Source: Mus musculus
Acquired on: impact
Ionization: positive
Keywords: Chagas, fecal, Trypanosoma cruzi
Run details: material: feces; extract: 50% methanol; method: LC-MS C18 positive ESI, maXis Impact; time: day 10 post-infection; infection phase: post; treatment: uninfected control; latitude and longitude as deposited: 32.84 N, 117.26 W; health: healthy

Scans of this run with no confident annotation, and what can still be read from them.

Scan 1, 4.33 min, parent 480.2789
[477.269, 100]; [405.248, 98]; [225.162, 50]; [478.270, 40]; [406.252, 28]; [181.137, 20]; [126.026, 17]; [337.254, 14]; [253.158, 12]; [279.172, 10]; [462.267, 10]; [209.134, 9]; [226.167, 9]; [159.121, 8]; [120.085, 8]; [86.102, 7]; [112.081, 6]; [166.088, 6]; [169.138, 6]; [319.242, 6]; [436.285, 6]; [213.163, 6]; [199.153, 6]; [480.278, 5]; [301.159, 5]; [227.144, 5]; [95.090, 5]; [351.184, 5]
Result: Ion formula C26H42NO5S+; adduct and structure open. This scan alone may not settle the call.

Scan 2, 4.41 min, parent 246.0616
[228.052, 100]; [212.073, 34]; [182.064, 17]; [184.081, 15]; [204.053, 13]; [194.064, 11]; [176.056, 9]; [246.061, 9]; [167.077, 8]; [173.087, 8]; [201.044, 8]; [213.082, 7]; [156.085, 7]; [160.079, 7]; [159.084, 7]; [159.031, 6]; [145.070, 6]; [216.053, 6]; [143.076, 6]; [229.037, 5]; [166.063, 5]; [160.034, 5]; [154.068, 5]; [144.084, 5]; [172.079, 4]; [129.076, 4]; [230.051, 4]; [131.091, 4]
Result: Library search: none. No confident formula. Mass differences fit H2O to 228.052, H2S to 212.073.

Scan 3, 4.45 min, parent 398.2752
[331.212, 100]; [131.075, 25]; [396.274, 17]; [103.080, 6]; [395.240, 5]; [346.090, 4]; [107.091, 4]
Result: Tentative composition C18H40NO8+. Another ion of the same compound would help confirm this.

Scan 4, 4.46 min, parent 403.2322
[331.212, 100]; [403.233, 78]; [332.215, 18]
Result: Ion C18H36NaO8+, likely [M+Na]+ of C18H36O8; structure open. (p = 0.85).
Ranked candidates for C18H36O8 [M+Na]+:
- CC(O)COC(C)COC(C)COC(C)COC(C)COCCC(=O)O (30%)
- CCC(C)COCCOCCOCCOCCOCCOCCC(=O)O (12%)
- CC(O)COC(C)COC(C)COC(C)COC(C)COC(C)C(=O)O (in silico) (3%)
- none of these (55%)

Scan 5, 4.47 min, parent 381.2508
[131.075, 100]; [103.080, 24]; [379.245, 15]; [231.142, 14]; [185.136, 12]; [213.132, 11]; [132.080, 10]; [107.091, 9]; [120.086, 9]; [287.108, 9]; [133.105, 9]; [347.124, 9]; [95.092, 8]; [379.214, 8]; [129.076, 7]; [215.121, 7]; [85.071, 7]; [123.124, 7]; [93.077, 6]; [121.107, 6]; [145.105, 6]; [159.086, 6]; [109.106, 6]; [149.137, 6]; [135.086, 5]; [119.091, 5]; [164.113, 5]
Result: Tentative composition C18H37O8+. Another ion of the same compound would help confirm this. Some main peaks are unassigned, so the spectrum may be mixed.

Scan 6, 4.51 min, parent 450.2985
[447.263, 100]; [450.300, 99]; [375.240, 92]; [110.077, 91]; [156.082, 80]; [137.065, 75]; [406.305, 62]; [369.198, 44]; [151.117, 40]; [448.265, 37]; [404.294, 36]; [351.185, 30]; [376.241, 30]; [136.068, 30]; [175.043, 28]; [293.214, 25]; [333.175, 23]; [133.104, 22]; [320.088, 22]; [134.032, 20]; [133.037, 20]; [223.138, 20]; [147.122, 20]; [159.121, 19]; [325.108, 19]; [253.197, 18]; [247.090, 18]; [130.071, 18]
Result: Tentative composition C24H40N3O5+. This scan alone may not settle the call. Some main peaks are unassigned, so the spectrum may be mixed.

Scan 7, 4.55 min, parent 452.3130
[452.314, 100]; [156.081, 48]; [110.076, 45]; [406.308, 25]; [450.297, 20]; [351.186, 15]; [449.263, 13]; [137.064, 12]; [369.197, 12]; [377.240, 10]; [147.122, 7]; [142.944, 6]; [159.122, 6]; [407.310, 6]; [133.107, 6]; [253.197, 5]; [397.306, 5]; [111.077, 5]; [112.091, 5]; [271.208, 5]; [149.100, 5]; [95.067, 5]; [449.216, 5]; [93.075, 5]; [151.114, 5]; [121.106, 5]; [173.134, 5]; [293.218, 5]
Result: Ion formula C24H42N3O5+; adduct and structure open. This scan alone may not settle the call.

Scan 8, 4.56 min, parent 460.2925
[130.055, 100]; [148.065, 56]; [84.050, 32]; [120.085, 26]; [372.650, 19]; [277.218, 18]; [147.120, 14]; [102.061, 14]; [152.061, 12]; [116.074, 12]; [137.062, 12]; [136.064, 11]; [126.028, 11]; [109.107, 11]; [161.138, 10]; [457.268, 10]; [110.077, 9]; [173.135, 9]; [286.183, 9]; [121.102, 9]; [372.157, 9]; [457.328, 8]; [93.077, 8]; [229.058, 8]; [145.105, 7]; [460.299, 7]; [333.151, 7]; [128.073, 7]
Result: Tentative composition C23H42NO8+. This spectrum alone may not be enough to confirm it. Some main peaks are unassigned, so the spectrum may be mixed.

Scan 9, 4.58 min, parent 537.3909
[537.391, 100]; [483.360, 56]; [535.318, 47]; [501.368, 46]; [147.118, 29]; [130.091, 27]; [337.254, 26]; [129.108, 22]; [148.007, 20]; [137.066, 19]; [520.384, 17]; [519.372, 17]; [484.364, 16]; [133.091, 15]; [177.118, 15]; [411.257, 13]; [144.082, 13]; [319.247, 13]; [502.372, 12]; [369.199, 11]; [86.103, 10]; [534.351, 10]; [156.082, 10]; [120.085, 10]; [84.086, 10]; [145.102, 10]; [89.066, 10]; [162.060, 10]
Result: Ion formula C30H53N2O6+; adduct and structure open. This scan alone may not settle the call.

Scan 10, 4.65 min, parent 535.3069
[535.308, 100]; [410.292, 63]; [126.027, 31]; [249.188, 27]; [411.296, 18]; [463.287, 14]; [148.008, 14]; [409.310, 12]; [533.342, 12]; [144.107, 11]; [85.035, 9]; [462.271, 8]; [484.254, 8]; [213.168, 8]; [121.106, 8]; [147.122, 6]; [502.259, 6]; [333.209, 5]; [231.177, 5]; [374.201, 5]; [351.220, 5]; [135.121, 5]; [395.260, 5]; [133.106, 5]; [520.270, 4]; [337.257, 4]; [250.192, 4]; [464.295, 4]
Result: Tentative composition C25H47N2O8S+. (p = 0.64).
Annotated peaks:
- m/z 535.308 precursor
- m/z 484.254 C25H40O7S+•
- m/z 463.287 C22H43N2O6S+ (loss of C3H4O2)
- m/z 410.292 C23H40NO5+ (loss of C2H7NO3S)
- m/z 395.260 C18H39N2O5S+ (loss of C7H8O3)
- m/z 374.201 C18H32NO5S+ (loss of C7H15NO3)
- m/z 213.168 C13H25S+
- m/z 148.008 C4H6NO3S+
- m/z 147.122 C8H19S+
Ranked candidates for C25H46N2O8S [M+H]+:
- C[N+](C)(C)CC(CC(=O)[O-])OC(=O)CCCCCCCC=CCCCCCC(=O)NCCS(=O)(=O)O (in silico) (22%)
- none of these (78%)

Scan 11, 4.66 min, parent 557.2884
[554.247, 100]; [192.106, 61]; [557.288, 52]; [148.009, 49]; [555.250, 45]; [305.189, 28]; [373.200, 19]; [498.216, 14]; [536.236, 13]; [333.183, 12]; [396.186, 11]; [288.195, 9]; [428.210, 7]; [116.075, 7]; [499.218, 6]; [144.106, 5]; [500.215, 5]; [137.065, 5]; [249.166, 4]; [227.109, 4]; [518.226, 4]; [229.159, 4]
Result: Tentative composition C25H46N2NaO8S+. Another ion of the same compound would help confirm this.

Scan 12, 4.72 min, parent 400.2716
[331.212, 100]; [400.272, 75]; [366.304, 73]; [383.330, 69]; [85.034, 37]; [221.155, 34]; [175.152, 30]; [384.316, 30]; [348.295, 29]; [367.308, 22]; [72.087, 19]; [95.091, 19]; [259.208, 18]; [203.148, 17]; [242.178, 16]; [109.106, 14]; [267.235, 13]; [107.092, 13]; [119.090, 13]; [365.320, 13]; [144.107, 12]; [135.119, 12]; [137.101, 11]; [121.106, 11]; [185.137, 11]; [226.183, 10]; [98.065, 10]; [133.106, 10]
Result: A weak lead: CAR 14:2;O2, C21H37NO6, [M+H]+. Some main peaks are unassigned, so the spectrum may be mixed.

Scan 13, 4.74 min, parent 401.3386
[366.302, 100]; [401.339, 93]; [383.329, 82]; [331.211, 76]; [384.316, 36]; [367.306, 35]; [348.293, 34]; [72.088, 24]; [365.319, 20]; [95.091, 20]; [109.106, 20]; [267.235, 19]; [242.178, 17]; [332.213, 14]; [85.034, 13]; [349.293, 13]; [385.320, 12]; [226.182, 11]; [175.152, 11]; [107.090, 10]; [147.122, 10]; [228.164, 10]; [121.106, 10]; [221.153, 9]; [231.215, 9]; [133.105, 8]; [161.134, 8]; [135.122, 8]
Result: Ion C22H45N2O4+, likely [M+H]+ of C22H44N2O4; structure open.

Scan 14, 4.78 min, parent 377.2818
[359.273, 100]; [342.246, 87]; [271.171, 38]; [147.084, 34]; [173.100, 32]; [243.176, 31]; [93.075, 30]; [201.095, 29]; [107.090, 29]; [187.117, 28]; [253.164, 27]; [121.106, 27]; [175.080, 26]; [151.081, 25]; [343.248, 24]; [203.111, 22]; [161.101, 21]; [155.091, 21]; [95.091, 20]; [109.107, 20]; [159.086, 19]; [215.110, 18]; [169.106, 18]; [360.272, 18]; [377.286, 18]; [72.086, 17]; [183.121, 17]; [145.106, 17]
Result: Tentative composition C22H37N2O3+. Some main peaks are unassigned, so the spectrum may be mixed.

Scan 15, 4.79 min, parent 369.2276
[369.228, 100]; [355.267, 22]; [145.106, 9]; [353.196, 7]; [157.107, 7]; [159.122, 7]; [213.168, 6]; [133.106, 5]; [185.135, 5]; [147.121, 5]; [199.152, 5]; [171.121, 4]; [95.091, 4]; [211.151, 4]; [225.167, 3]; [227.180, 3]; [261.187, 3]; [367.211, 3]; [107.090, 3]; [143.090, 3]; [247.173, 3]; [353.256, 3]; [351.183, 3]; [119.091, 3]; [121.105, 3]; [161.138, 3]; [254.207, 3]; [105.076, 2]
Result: Ion formula C18H34NaO6+; adduct and structure open. Another ion of the same compound would help confirm this.

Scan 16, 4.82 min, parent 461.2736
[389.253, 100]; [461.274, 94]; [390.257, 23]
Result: Ion C21H42NaO9+, likely [M+Na]+ of C21H42O9; structure open. (p = 0.78).
Ranked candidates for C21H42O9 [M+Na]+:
- CC(O)COC(C)COC(C)COC(C)COC(C)COC(C)COCCC(=O)O (24%)
- CC(O)COC(C)COC(C)COC(C)COC(C)COC(C)COC(C)C(=O)O (in silico) (11%)
- none of these (65%)

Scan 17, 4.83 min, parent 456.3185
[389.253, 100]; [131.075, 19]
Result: Tentative composition C21H46NO9+. This scan alone may not settle the call.

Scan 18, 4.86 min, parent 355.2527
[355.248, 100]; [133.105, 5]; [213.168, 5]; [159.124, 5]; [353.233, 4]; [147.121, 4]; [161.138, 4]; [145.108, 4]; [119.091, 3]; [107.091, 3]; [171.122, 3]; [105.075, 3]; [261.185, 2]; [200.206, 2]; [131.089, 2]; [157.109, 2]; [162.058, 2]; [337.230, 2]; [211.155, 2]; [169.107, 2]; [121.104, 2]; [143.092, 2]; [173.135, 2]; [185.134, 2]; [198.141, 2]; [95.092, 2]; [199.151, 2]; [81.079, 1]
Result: Tentative composition C20H35O5+.

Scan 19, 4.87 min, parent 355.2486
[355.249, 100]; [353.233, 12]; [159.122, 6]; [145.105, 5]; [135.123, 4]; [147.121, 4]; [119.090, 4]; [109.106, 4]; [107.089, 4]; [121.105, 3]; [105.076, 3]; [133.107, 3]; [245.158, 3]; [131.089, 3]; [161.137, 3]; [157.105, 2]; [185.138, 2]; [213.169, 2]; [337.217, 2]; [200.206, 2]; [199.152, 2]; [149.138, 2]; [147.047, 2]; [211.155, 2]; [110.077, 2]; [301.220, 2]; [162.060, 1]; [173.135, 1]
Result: Ion formula C20H35O5+; adduct and structure open. This scan alone may not settle the call.
